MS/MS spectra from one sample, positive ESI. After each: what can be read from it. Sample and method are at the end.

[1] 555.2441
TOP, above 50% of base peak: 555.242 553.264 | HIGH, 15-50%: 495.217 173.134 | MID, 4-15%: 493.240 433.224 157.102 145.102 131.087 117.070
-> Ion formula probably C25H40NaO12+. This scan alone may not settle the call. Eluted at 208 s.

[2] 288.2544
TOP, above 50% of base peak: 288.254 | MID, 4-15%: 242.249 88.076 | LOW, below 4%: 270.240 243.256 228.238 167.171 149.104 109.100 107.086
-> [M+H]+ of C16H33NO3; a weak lead is Lauryl diethanolamide, CCCCCCCCCCCC(=O)N(CCO)CCO or something close to it. This scan alone may not settle the call. Confidence 0.54. Eluted at 210 s.
Candidates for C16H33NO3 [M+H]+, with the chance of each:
- Lauryl diethanolamide, CCCCCCCCCCCC(=O)N(CCO)CCO 54%
- other 46%
Assigned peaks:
- 88.076 C4H10NO+
- 107.086 C8H11+
- 109.100 C8H13+
- 242.249 C15H32NO+ (CH2O2 lost)
- 288.254 C16H34NO3+ precursor

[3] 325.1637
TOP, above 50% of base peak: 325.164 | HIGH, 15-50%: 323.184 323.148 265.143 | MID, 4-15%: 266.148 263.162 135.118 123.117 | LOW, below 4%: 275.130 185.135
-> Ion formula probably C15H26NaO6+. This scan alone may not settle the call. Eluted at 207 s.

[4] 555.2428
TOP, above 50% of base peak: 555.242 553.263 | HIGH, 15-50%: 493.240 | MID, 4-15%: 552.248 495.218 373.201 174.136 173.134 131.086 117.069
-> Ion formula probably C25H40NaO12+. This scan alone may not settle the call. Eluted at 209 s.

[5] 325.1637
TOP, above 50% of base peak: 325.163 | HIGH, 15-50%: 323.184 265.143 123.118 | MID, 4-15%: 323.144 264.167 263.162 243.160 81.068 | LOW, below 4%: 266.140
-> Likely formula C15H26O6 ([M+Na]+, ion C15H26NaO6+). Confidence 0.93. Eluted at 209 s.
Candidates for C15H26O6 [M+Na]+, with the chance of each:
- 2,2-bis(acetyloxymethyl)heptyl acetate, CCCCCC(COC(C)=O)(COC(C)=O)COC(C)=O 8%
- (3,6-diacetyloxy-2,4-dimethylheptyl) acetate, CC(=O)OCC(C)C(OC(C)=O)C(C)CC(C)OC(C)=O 8%
- other 84%
Assigned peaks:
- 123.118 C9H15+
- 263.162 C14H24NaO3+ (CH2O3 lost)
- 265.143 C13H22NaO4+ (C2H4O2 lost)
- 325.163 C15H26NaO6+ precursor

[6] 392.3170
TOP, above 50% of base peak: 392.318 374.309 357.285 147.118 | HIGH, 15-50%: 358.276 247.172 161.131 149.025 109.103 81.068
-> Ion formula probably C24H42NO3+. Eluted at 207 s.

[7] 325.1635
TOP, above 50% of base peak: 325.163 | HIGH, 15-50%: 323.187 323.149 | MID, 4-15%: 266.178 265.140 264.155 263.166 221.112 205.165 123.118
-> Ion formula probably C15H26NaO6+. This scan alone may not settle the call. Eluted at 208 s.

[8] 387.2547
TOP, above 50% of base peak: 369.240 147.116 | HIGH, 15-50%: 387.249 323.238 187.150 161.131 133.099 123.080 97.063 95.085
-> Ion formula probably C24H35O4+. Likely class: Steroids and steroid derivatives. Confidence 0.86. Eluted at 206 s.
Candidates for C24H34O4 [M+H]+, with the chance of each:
- Bufalin, CC12CCC(O)CC1CCC1C2CCC2(C)C(c3ccc(=O)oc3)CCC12O 10%
- 3,12-Dioxochol-4-en-24-oic Acid, CC(CCC(=O)O)C1CCC2C3CCC4=CC(=O)CCC4(C)C3CC(=O)C12C 8%
- C=C(CCC(=O)O)C1(O)CCC2C3CC(C)C4=CC(=O)CCC4C3CCC21C 3%
- other 79%
Assigned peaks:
- 95.085 C7H11+
- 123.080 C8H11O+
- 147.116 C11H15+
- 161.131 C12H17+
- 187.150 C14H19+
- 323.238 C23H31O+ (CH2O2 + H2O lost)
- 369.240 C24H33O3+ (H2O lost)

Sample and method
Species: Homo sapiens
Mass spectrometer: maXis
Study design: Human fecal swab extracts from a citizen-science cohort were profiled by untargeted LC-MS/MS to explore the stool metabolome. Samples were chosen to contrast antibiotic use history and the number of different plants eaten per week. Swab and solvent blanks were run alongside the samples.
Material: feces (swab extract)
Extract: 90% ethanol
Dataset: AMG 500 09202016
Tags: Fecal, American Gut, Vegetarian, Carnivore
